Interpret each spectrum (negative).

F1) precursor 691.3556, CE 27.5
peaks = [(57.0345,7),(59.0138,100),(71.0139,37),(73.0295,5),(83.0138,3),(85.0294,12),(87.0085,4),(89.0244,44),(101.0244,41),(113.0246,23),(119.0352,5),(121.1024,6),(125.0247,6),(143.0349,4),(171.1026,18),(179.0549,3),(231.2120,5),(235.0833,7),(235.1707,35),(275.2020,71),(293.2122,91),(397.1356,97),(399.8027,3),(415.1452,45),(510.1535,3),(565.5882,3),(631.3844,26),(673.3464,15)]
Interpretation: Best ion formula, uncertain: C33H55O15-.
Peaks:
m/z 57.0345 C3H5O-
m/z 59.0138 C2H3O2-
m/z 71.0139 C3H3O2-
m/z 73.0295 C3H5O2-
m/z 85.0294 C4H5O2-
m/z 87.0085 C3H3O3-
m/z 89.0244 C3H5O3-
m/z 101.0244 C4H5O3-
m/z 113.0246 C5H5O3-
m/z 119.0352 C4H7O4-
m/z 121.1024 C9H13-
m/z 125.0247 C6H5O3-
m/z 143.0349 C6H7O4-
m/z 171.1026 C9H15O3-
m/z 231.2120 C17H27-
m/z 235.0833 C9H15O7-
m/z 235.1707 C15H23O2-
m/z 275.2020 C18H27O2-
m/z 293.2122 C18H29O3-
m/z 397.1356 C15H25O12-
m/z 415.1452 C15H27O13-
m/z 673.3464 C33H53O14- (H2O lost)

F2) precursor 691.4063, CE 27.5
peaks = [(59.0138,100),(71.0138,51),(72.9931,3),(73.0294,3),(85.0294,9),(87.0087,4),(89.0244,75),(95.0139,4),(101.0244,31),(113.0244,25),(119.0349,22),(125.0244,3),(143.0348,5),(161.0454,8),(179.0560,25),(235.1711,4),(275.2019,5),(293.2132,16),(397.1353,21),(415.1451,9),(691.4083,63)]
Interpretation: C38H59O11-; most likely C38H60O11 as [M-H]-. No structure assigned.
Peaks:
m/z 59.0138 C2H3O2-
m/z 71.0138 C3H3O2-
m/z 85.0294 C4H5O2-
m/z 87.0087 C3H3O3-
m/z 89.0244 C3H5O3-
m/z 101.0244 C4H5O3-
m/z 113.0244 C5H5O3-
m/z 119.0349 C4H7O4-
m/z 143.0348 C6H7O4-
m/z 161.0454 C6H9O5-
m/z 179.0560 C6H11O6-
m/z 235.1711 C15H23O2-
m/z 275.2019 C18H27O2-
m/z 293.2132 C18H29O3-
m/z 691.4083 C38H59O11- precursor

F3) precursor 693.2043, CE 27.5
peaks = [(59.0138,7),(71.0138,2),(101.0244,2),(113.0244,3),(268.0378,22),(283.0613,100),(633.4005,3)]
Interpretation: Best ion formula, uncertain: C32H37O17-.
Peaks:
m/z 59.0138 C2H3O2-
m/z 268.0378 C15H8O5-•
m/z 283.0613 C16H11O5-

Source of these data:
Study organism: Astragalus membranaceus
Mass spectrometer: Q Exactive
Project: Reference metabolome of Astragalus membranaceus, several tissues, redundant spectra removed
